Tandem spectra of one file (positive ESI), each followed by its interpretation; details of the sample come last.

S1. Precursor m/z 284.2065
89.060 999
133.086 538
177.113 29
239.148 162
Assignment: Tentatively 3,6,9,12,15-Pentaoxaheptadecan-1-ol, CCOCCOCCOCCOCCOCCO (C12H26O6, [M+NH4]+). Class: Organooxygen compounds. Retention 0.9 min.
Possible structures for C12H26O6 [M+NH4]+ (probability): 3,6,9,12,15-Pentaoxaheptadecan-1-ol, CCOCCOCCOCCOCCOCCO (54%); not listed (46%)
Peak formulas, by exact mass: m/z 239.148 C10H23O6+ (C2H7N lost); m/z 133.086 C6H13O3+; m/z 89.060 C4H9O2+

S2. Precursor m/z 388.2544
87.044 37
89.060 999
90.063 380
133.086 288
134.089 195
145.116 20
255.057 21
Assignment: Likely Octaethylene glycol, OCCOCCOCCOCCOCCOCCOCCOCCO (C16H34O9, [M+NH4]+). Class: Organooxygen compounds. Retention 1.1 min.
Possible structures for C16H34O9 [M+NH4]+ (probability): Octaethylene glycol, OCCOCCOCCOCCOCCOCCOCCOCCO (78%); not listed (22%)
Peak formulas, by exact mass: m/z 133.086 C6H13O3+; m/z 89.060 C4H9O2+

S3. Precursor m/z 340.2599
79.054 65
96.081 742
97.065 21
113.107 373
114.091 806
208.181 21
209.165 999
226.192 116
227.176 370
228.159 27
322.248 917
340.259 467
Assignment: Tentatively O=C1CCCCCNC(=O)CCCCCNC(=O)CCCCCN1 or a related isomer (C18H33N3O3, [M+H]+). Class: Lactams. Retention 1.2 min.
Possible structures for C18H33N3O3 [M+H]+ (probability): O=C1CCCCCNC(=O)CCCCCNC(=O)CCCCCN1 (44%); not listed (56%)
Peak formulas, by exact mass: m/z 340.259 C18H34N3O3+ (precursor); m/z 322.248 C18H32N3O2+ (H2O lost); m/z 227.176 C12H23N2O2+; m/z 226.192 C12H24N3O+; m/z 209.165 C12H21N2O+; m/z 114.091 C6H12NO+; m/z 113.107 C6H13N2+; m/z 96.081 C6H10N+; m/z 79.054 C6H7+

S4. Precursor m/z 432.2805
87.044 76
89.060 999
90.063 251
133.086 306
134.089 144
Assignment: Likely Nonaethylene glycol, OCCOCCOCCOCCOCCOCCOCCOCCOCCO (C18H38O10, [M+NH4]+). Class: Organooxygen compounds. Retention 1.2 min.
Possible structures for C18H38O10 [M+NH4]+ (probability): Nonaethylene glycol, OCCOCCOCCOCCOCCOCCOCCOCCOCCO (86%); not listed (14%)
Peak formulas, by exact mass: m/z 133.086 C6H13O3+; m/z 89.060 C4H9O2+; m/z 87.044 C4H7O2+

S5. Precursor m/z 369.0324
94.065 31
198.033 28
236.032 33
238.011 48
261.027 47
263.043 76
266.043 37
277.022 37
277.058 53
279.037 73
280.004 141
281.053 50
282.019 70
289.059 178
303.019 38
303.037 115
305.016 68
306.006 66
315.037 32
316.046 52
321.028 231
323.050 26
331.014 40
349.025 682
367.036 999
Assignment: Neutral losses: HF to 349.025, CH4S to 321.028. No formula scored well. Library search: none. Retention 1.3 min.

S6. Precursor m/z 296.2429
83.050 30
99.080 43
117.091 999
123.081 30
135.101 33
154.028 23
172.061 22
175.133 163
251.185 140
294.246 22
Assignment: Ion C14H34NO5+, likely [M+NH4]+ of C14H30O5; structure open. Class: Organooxygen compounds. Retention 1.4 min.
Possible structures for C14H30O5 [M+NH4]+ (probability): CCOCC(C)OCC(C)OCC(C)OCC(C)O (36%); 2-[2-[2-(2-ethoxypropoxy)propoxy]propoxy]propan-1-ol, CCOC(C)COC(C)COC(C)COC(C)CO (6%); not listed (58%)
Peak formulas, by exact mass: m/z 251.185 C12H27O5+ (C2H7N lost); m/z 117.091 C6H13O2+; m/z 99.080 C6H11O+

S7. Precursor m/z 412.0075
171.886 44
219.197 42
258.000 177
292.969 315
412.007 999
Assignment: Tentatively Pyonitrin D, Oc1ccccc1-c1nc(-c2nc3c(Cl)cccc3c3c(Cl)c[nH]c23)cs1 (C20H11Cl2N3OS, [M+H]+). Class: Quinolines and derivatives. Retention 1.4 min.
Possible structures for C20H11Cl2N3OS [M+H]+ (probability): Pyonitrin D, Oc1ccccc1-c1nc(-c2nc3c(Cl)cccc3c3c(Cl)c[nH]c23)cs1 (68%); not listed (32%)
Peak formulas, by exact mass: m/z 412.007 C20H12Cl2N3OS+ (precursor); m/z 292.969 C13H7Cl2N2S+

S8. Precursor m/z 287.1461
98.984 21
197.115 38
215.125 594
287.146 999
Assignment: Ion C12H24NaO6+, likely [M+Na]+ of C12H24O6; structure open. Retention 1.4 min.
Possible structures for C12H24O6 [M+Na]+ (probability): 18-Crown-6, C1COCCOCCOCCOCCOCCO1 (6%); CC(O)COC(C)COC(C)COC(C)C(=O)O (in silico) (5%); CC(C)OCCOCCOCCOC(C)C(=O)O (in silico) (3%); not listed (86%)
Peak formulas, by exact mass: m/z 287.146 C12H24NaO6+ (precursor); m/z 215.125 C9H20NaO4+ (C3H4O2 lost); m/z 197.115 C9H18NaO3+ (C3H6O3 lost)

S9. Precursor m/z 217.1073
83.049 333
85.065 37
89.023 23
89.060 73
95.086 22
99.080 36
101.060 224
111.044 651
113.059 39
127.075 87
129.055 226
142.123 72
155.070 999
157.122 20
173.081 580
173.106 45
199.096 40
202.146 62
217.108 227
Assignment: Tentatively Lactone G (AA-DEG), O=C1CCCCC(=O)OCCOCCO1 or a related isomer (C10H16O5, [M+H]+). Retention 1.4 min.
Possible structures for C10H16O5 [M+H]+ (probability): Lactone G (AA-DEG), O=C1CCCCC(=O)OCCOCCO1 (31%); not listed (69%)
Peak formulas, by exact mass: m/z 217.108 C10H17O5+ (precursor); m/z 173.081 C8H13O4+ (C2H4O lost); m/z 155.070 C8H11O3+ (C2H6O2 lost); m/z 129.055 C6H9O3+ (C4H8O2 lost); m/z 127.075 C7H11O2+ (C3H6O3 lost); m/z 111.044 C6H7O2+; m/z 101.060 C5H9O2+; m/z 89.060 C4H9O2+; m/z 83.049 C5H7O+

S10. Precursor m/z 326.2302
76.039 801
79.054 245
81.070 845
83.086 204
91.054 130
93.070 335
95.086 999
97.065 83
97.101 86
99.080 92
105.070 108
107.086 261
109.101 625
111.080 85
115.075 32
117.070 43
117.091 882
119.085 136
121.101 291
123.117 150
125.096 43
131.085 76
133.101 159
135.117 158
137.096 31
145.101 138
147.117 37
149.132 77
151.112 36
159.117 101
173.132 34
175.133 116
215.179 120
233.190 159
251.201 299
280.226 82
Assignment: Low-mass fragments fit 123.117 C9H15+, 121.101 C9H13+, 119.085 C9H11+, 117.091 C6H13O2+, 111.080 C7H11O+, 109.101 C8H13+, 107.086 C8H11+, 105.070 C8H9+, 99.080 C6H11O+, 97.101 C7H13+, 97.065 C6H9O+, 95.086 C7H11+, 93.070 C7H9+, 91.054 C7H7+, 83.086 C6H11+, 81.070 C6H9+, 79.054 C6H7+, 76.039 C2H6NO2+. Formula candidates: C16H33NNaO4+ (97% of fragment height). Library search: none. Retention 1.6 min.

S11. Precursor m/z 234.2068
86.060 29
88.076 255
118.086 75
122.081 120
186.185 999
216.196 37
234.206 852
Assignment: Tentatively N,N-bis(2-hydroxyethyl)octan-1-amine oxide, CCCCCCCC[N+]([O-])(CCO)CCO (C12H27NO3, [M+H]+). Retention 1.8 min.
Possible structures for C12H27NO3 [M+H]+ (probability): N,N-bis(2-hydroxyethyl)octan-1-amine oxide, CCCCCCCC[N+]([O-])(CCO)CCO (54%); CCCCC(CC)C[N+]([O-])(CCO)CCO (in silico) (4%); not listed (42%)
Peak formulas, by exact mass: m/z 234.206 C12H28NO3+ (precursor); m/z 186.185 C11H24NO+ (CH4O2 lost); m/z 122.081 C4H12NO3+; m/z 118.086 C5H12NO2+; m/z 88.076 C4H10NO+

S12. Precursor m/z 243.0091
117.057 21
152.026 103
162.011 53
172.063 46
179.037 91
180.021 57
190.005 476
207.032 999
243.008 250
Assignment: Reads as siloxane background ion. Retention 2.0 min.

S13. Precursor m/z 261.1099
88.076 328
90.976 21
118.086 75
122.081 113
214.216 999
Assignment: Low-mass fragments fit 122.081 C4H12NO3+, 118.086 C5H12NO2+, 88.076 C4H10NO+. No formula scored well. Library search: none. Retention 2.2 min.

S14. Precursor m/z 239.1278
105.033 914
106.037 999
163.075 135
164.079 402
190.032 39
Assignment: Tentative composition C13H19O4+. The call may need more than this one scan. Much of the strong signal is not assigned to this ion. Retention 2.3 min.

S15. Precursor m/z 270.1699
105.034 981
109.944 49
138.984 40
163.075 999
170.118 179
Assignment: Tentative composition C14H24NO4+. Retention 2.3 min.
Peak formulas, by exact mass: m/z 170.118 C9H16NO2+; m/z 105.034 C7H5O+

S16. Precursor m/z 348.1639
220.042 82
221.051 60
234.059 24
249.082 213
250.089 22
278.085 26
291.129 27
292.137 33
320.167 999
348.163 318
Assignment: Formula candidates: C19H26NO3S+ (100% of fragment height). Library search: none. Retention 2.4 min.

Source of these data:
Species: Pseudomonas
Acquired on: Q Exactive
Fraction: 21
Method: collision energy 40
Dataset: Fractions Pseudomonas
